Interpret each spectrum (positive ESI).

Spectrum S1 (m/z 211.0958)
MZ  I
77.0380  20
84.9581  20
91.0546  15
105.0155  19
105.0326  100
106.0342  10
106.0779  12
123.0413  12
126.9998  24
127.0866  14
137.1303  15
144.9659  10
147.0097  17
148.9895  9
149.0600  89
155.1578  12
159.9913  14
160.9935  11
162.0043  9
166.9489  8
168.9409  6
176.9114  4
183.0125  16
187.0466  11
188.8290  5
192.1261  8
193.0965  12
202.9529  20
Likely 2-(2-Hydroxyethoxy)ethyl benzoate, O=C(OCCOCCO)c1ccccc1 (C11H14O4, [M+H]+). This scan alone may not settle the call. Elutes at 0.6 min.
Structure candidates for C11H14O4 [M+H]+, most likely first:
2-(2-Hydroxyethoxy)ethyl benzoate, O=C(OCCOCCO)c1ccccc1 (70%)
something else (30%)
Peak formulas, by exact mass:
m/z 149.0600 C9H9O2+ (piece *CCOC(=O)c1ccccc1)
m/z 106.0779 C8H10+•
m/z 105.0326 C7H5O+ benzoyl
m/z 91.0546 C7H7+
m/z 77.0380 C6H5+ phenyl

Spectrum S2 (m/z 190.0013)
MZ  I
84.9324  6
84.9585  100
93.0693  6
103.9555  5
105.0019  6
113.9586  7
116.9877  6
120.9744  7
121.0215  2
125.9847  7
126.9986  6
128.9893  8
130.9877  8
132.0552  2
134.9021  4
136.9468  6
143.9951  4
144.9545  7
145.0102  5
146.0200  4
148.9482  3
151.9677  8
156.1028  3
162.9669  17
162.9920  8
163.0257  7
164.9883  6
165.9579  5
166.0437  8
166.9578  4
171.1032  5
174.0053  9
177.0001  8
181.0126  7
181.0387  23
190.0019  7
Likely inorganic or metal-containing ion. This scan alone may not settle the call. Elutes at 0.9 min.

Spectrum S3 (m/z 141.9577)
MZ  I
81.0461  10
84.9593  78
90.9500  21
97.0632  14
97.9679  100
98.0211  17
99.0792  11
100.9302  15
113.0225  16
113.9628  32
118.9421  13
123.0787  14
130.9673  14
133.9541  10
Likely inorganic or metal-containing ion. This scan alone may not settle the call. Elutes at 1.1 min.

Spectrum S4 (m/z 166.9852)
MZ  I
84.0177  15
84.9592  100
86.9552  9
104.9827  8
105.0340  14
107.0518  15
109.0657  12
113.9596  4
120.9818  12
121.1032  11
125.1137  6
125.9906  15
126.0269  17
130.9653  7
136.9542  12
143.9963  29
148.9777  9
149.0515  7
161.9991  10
Likely inorganic or metal-containing ion. This scan alone may not settle the call. Elutes at 1.8 min.

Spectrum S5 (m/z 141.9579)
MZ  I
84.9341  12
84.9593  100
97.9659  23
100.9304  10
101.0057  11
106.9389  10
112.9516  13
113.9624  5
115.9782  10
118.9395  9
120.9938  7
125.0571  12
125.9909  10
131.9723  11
Likely inorganic or metal-containing ion. This scan alone may not settle the call. Elutes at 2.2 min.

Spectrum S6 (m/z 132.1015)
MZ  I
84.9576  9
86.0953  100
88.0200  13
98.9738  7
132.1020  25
Best ion formula, uncertain: C6H14NO2+. This scan alone may not settle the call. Elutes at 2.4 min.

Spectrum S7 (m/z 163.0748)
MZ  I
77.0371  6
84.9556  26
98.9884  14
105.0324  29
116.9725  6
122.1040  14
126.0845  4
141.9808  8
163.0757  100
Best ion formula, uncertain: C10H11O2+. This scan alone may not settle the call. Elutes at 2.5 min.

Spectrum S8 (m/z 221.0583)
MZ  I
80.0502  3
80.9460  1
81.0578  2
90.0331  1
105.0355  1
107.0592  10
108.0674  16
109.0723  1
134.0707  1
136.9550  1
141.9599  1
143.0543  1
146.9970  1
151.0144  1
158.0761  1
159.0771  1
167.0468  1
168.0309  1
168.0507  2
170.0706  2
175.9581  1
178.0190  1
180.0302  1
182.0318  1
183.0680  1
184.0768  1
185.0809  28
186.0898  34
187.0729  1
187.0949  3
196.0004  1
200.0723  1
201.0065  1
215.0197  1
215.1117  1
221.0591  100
Best ion formula, uncertain: C13H10NaO2+. This ion alone may not settle the call. Elutes at 2.5 min.

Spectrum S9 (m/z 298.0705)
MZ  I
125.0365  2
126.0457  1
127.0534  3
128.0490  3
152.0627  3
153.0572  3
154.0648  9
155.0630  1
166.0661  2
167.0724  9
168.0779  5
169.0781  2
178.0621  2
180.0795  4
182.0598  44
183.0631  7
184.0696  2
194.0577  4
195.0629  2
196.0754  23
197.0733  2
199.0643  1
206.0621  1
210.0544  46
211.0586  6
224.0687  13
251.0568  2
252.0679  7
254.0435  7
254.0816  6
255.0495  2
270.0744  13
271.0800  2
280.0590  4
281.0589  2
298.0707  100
C16H12NO5+; most likely C16H11NO5 as [M+H]+. No structure assigned. Elutes at 2.5 min.
Peak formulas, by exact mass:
m/z 298.0707 C16H12NO5+ (precursor)
m/z 280.0590 C16H10NO4+
m/z 270.0744 C15H12NO4+
m/z 254.0816 C15H12NO3+
m/z 254.0435 C14H8NO4+
m/z 210.0544 C13H8NO2+
m/z 196.0754 C13H10NO+
m/z 182.0598 C12H8NO+
m/z 167.0724 C12H9N+•
m/z 166.0661 C12H8N+
m/z 154.0648 C11H8N+
m/z 128.0490 C9H6N+
m/z 127.0534 C10H7+

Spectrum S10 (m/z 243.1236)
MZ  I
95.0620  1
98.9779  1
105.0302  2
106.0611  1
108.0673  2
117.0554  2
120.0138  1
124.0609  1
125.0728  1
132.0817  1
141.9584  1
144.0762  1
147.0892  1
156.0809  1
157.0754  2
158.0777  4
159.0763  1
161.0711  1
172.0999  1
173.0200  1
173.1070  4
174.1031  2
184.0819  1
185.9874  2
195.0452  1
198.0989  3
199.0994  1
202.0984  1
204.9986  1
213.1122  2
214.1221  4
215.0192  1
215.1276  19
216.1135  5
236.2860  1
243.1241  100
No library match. Candidate ion formulas, none certain: C12H19O5+ (score 0.10, explains 27%). Neutral losses: HCN to 216.1135, CO to 215.1276. Fragments with one fitting formula: 132.0817 C9H10N+, 117.0554 C5H9O3+. Elutes at 2.5 min.

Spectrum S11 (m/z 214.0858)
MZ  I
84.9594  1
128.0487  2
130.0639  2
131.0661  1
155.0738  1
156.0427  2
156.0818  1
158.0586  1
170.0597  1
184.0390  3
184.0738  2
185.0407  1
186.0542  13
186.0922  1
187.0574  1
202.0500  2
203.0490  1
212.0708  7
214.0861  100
C13H12NO2+; most likely C13H11NO2 as [M+H]+. No structure assigned. Elutes at 2.6 min.
Structure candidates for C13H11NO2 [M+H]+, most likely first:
O=Cc1cc2cccc3c2n(c1=O)CCC3 (32%)
something else (68%)
Peak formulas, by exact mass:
m/z 214.0861 C13H12NO2+ (precursor)
m/z 186.0922 C12H12NO+
m/z 186.0542 C11H8NO2+
m/z 184.0390 C11H6NO2+
m/z 170.0597 C11H8NO+
m/z 156.0818 C11H10N+
m/z 128.0487 C9H6N+

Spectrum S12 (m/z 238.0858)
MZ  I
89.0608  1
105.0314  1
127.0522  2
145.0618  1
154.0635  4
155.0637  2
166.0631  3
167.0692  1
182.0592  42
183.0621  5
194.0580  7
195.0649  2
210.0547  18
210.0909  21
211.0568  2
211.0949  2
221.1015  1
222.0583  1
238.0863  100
Best ion formula, uncertain: C15H12NO2+. Possibly formed in the source. Elutes at 2.6 min.
Peak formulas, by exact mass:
m/z 238.0863 C15H12NO2+ (precursor)
m/z 210.0909 C14H12NO+
m/z 210.0547 C13H8NO2+
m/z 182.0592 C12H8NO+

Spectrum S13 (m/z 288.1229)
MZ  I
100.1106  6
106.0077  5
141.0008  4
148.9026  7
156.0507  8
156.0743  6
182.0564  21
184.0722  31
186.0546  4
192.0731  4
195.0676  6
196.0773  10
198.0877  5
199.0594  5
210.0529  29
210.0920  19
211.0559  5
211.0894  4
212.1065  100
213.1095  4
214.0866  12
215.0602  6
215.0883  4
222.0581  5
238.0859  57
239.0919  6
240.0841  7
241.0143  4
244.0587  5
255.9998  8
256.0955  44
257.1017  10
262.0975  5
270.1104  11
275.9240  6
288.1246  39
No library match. Candidate ion formulas, none certain: C16H18NO4+ (score 0.89, explains 59%). Top candidate: [M+H]+ of C16H17NO4. Under C16H18NO4+: assigned ions: 256.0955 C15H14NO3+, 238.0859 C15H12NO2+, 214.0866 C13H12NO2+, 212.1065 C14H14NO+, 210.0920 C14H12NO+, 196.0773 C13H10NO+, 186.0546 C11H8NO2+. Neutral losses: CH4O to 256.0955. Elutes at 2.7 min.

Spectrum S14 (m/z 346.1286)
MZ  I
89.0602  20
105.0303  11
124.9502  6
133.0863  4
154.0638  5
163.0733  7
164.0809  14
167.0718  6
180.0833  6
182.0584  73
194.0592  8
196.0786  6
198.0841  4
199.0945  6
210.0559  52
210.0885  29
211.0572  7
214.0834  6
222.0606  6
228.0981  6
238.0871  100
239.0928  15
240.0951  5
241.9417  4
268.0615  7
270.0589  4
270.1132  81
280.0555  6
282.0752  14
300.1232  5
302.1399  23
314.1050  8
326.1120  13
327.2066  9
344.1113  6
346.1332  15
C18H20NO6+; most likely C18H19NO6 as [M+H]+. No structure assigned. Elutes at 2.7 min.
Peak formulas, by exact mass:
m/z 346.1332 C18H20NO6+ (precursor)
m/z 314.1050 C17H16NO5+
m/z 302.1399 C17H20NO4+
m/z 300.1232 C17H18NO4+
m/z 282.0752 C16H12NO4+
m/z 270.1132 C16H16NO3+
m/z 268.0615 C15H10NO4+
m/z 238.0871 C15H12NO2+
m/z 210.0885 C11H14O4+•
m/z 210.0559 C13H8NO2+
m/z 194.0592 C13H8NO+
m/z 182.0584 C9H10O4+•
m/z 167.0718 C9H11O3+
m/z 133.0863 C6H13O3+
m/z 89.0602 C4H9O2+

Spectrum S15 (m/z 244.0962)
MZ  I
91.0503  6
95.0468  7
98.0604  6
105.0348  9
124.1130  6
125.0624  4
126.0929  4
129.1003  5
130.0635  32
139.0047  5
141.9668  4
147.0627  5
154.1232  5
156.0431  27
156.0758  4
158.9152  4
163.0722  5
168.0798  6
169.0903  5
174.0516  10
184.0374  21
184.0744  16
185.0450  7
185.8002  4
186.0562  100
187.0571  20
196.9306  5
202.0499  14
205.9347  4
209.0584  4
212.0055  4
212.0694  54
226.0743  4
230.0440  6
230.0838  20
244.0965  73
Best ion formula, uncertain: C14H14NO3+. This scan alone may not settle the call. Elutes at 2.7 min.
Peak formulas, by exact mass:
m/z 244.0965 C14H14NO3+ (precursor)
m/z 212.0694 C13H10NO2+
m/z 209.0584 C14H9O2+
m/z 202.0499 C11H8NO3+
m/z 186.0562 C11H8NO2+
m/z 168.0798 C12H10N+
m/z 105.0348 C7H5O+
m/z 98.0604 C5H8NO+

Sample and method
MS platform: maXis
Preparation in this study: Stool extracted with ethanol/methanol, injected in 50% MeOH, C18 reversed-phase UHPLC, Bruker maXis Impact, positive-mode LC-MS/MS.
Sample: run type: pooled QC
Title: CMI - UVA Fecal Metabolomics 10.11.2018
